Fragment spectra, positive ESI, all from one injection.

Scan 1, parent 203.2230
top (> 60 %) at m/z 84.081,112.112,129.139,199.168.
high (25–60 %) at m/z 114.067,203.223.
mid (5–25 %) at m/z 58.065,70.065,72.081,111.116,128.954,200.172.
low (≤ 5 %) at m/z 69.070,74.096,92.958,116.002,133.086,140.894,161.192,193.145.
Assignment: By mass alone: 129.139 C7H17N2+, 72.081 C4H10N+, 58.065 C3H8N+. tR 21.0 min.

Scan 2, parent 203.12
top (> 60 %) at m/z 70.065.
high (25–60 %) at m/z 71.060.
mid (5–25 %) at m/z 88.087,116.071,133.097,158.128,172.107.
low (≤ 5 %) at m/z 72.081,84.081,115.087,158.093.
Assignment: By mass alone: 71.060 C3H7N2+, 70.065 C4H8N+. Possible markers: 70.065 (proline immonium). tR 16.3 min.

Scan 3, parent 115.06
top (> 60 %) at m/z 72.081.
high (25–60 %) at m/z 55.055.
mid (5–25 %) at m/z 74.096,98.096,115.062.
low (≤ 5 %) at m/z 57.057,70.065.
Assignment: By mass alone: 55.055 C4H7+. tR 20.4 min.

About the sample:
Sample origin: Homo sapiens
MS platform: Q Exactive
Study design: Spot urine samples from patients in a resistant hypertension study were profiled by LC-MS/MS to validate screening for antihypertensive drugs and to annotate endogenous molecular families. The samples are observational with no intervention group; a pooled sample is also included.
Material: urine
Extract: chloroform/methanol/water (1:3:1)
Clinical group: resistant hypertension patients
Method: pHILIC, Q Exactive, positive mode MS/MS
Smoking: ExSmoker
Dataset: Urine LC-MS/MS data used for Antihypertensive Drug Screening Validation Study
